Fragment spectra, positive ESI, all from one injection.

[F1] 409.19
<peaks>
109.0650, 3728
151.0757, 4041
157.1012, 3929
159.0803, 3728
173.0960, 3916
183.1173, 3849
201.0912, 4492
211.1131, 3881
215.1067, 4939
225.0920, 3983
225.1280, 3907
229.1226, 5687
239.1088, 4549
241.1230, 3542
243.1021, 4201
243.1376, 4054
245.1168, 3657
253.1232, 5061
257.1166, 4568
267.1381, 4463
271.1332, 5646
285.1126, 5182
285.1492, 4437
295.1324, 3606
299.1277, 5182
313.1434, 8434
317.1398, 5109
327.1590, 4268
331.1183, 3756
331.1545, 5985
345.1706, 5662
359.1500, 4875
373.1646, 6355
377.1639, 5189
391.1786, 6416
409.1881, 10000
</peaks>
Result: Likely calcium adduct ion: CaC17H36NO5Cl+. Eluted at 379 s.

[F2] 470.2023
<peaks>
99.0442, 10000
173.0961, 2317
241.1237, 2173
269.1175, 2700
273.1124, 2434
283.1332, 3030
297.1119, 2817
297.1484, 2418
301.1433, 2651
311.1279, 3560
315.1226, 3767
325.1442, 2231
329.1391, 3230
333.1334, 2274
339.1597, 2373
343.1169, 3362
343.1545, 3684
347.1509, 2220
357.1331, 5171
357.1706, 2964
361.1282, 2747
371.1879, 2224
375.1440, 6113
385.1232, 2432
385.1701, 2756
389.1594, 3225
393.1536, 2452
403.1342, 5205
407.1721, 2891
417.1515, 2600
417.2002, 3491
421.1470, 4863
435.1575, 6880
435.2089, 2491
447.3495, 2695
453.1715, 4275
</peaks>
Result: By mass alone: 99.0442 C5H7O2+. Eluted at 384 s.

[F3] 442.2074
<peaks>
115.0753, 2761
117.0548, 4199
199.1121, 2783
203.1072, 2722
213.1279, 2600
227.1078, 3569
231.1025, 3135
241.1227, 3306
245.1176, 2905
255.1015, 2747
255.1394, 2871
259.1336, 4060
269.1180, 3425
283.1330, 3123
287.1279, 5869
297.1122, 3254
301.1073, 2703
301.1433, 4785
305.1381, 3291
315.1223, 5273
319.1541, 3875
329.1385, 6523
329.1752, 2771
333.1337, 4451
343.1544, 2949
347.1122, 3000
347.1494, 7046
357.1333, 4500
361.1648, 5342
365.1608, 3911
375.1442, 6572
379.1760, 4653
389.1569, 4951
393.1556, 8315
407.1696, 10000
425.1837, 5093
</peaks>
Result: By mass alone: 117.0548 C5H9O3+, 115.0753 C6H11O2+. Eluted at 392 s.

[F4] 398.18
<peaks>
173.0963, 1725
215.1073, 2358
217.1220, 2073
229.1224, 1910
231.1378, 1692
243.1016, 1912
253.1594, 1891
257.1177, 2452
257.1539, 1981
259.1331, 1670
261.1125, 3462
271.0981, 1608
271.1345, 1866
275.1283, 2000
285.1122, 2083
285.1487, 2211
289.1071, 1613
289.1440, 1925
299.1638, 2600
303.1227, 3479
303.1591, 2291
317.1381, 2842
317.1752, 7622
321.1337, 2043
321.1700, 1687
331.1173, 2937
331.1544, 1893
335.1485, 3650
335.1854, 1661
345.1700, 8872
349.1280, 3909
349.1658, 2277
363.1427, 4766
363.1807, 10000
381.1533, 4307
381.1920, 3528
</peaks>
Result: Unassigned. Eluted at 392 s.

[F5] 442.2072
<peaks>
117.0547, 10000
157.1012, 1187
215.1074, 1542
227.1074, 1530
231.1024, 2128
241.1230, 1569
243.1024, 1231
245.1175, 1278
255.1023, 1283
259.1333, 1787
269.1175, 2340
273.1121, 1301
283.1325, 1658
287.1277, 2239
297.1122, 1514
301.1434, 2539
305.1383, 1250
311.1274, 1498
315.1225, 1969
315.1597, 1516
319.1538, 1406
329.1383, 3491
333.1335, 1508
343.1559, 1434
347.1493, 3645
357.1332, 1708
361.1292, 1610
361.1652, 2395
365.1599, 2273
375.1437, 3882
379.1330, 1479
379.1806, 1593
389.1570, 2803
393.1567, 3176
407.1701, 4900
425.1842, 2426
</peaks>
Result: By mass alone: 157.1012 C12H13+, 117.0547 C5H9O3+. Eluted at 387 s.

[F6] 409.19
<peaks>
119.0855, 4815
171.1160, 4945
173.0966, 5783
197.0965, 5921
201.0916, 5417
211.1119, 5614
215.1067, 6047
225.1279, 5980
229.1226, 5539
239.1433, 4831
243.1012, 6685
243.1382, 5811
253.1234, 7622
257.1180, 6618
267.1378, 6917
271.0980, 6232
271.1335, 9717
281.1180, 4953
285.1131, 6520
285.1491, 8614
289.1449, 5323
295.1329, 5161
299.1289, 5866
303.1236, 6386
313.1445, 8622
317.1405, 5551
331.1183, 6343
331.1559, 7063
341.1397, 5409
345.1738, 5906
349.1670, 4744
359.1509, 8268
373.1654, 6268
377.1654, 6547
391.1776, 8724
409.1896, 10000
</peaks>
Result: Likely calcium adduct ion: CaC17H36NO5Cl+. Eluted at 385 s.

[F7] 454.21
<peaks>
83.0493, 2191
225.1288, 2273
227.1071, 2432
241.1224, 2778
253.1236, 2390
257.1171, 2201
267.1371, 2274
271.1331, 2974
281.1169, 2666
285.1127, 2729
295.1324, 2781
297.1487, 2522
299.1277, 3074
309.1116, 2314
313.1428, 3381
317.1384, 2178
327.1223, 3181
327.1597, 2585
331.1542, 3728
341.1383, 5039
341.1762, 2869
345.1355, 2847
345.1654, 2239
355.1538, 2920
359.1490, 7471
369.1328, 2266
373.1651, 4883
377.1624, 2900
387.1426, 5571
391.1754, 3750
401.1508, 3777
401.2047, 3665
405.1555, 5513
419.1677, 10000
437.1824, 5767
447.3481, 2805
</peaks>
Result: By mass alone: 83.0493 C5H7O+. Eluted at 391 s.

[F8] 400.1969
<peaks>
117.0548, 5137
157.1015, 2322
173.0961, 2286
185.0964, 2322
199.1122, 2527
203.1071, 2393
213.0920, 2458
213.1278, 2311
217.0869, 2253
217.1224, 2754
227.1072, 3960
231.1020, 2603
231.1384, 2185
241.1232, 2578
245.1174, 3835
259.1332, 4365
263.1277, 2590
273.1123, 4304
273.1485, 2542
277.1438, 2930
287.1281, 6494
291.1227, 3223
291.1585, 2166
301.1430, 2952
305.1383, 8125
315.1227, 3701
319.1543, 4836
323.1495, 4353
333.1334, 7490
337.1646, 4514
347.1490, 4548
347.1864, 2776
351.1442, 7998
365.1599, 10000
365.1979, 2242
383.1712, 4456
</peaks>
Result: By mass alone: 157.1015 C12H13+, 117.0548 C5H9O3+. Eluted at 397 s.

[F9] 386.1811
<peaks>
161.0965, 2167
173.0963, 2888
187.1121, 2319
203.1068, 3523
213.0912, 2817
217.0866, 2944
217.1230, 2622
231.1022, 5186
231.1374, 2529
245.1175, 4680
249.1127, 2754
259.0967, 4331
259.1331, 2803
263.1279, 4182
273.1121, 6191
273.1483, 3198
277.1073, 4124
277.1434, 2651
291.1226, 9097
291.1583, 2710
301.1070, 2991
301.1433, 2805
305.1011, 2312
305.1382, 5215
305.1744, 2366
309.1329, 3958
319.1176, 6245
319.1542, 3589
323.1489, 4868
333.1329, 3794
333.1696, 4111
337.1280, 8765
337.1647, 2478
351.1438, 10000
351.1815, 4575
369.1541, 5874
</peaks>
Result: No annotation. Eluted at 391 s.

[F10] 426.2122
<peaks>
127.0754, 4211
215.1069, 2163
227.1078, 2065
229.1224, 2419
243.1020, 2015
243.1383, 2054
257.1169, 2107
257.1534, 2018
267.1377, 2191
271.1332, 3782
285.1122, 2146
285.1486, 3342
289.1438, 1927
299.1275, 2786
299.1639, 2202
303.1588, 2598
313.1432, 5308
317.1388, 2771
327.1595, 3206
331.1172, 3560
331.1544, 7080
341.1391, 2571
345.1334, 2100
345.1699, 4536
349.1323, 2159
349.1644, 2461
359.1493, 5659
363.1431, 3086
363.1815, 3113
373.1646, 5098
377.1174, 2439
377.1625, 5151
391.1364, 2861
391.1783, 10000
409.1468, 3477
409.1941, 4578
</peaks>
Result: By mass alone: 127.0754 C7H11O2+. Eluted at 393 s.

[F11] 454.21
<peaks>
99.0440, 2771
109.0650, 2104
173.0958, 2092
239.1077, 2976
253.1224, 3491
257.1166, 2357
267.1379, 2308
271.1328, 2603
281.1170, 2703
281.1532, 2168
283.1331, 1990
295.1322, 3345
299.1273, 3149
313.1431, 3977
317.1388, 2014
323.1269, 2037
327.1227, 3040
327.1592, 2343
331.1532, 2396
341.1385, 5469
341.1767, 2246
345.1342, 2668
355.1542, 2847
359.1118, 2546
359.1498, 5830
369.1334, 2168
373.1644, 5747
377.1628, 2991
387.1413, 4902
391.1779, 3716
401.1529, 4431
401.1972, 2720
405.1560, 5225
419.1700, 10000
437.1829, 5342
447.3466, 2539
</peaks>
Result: By mass alone: 109.0650 C7H9O+, 99.0440 C5H7O2+. Eluted at 382 s.

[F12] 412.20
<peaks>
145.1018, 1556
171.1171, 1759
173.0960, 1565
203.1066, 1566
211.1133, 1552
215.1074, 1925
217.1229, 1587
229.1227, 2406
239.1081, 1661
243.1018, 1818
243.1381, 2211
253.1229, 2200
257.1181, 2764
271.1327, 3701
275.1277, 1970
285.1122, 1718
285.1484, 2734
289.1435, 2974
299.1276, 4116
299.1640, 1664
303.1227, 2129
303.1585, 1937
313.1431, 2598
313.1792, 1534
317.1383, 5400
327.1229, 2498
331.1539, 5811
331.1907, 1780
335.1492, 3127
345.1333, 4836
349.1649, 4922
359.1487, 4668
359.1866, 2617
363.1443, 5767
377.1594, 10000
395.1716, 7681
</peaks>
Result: By mass alone: 171.1171 C13H15+, 145.1018 C11H13+. Eluted at 381 s.

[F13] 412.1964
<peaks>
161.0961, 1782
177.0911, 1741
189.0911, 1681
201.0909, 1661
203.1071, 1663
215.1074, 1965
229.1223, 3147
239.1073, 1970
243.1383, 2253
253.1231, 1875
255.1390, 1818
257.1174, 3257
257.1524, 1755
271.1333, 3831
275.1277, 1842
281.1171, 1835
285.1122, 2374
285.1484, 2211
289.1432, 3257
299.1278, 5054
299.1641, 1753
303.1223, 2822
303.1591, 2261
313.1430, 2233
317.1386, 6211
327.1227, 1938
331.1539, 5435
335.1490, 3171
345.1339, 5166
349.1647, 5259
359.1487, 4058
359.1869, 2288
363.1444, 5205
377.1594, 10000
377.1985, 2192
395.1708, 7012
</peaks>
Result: Not annotated. Eluted at 388 s.

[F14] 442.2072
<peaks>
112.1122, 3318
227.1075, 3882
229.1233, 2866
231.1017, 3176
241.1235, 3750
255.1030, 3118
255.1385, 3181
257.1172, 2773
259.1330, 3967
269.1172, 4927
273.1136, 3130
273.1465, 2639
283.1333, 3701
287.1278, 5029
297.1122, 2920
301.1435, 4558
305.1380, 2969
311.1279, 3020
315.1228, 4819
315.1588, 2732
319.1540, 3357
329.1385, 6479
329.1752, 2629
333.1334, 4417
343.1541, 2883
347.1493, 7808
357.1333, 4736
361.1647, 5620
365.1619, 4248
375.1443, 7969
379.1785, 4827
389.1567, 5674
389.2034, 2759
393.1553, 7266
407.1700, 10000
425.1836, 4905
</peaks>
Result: By mass alone: 112.1122 C7H14N+. Eluted at 398 s.

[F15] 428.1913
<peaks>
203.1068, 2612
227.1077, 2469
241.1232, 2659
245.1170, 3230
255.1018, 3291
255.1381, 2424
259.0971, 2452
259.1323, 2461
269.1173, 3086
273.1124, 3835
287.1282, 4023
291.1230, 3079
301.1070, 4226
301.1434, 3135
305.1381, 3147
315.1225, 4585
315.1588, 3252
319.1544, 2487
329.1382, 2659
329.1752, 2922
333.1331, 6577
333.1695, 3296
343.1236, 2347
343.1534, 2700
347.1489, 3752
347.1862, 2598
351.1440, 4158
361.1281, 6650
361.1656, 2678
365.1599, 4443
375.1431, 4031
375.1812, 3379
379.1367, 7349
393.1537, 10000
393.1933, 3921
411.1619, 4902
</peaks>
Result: Not annotated. Eluted at 383 s.

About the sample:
Source given for the study: environmental samples
Mass spectrometer: Q Exactive
Preparation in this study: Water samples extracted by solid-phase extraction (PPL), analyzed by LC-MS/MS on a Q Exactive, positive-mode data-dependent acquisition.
Setting: coral reef, Moorea
Extract: solid-phase extraction (PPL)
Material: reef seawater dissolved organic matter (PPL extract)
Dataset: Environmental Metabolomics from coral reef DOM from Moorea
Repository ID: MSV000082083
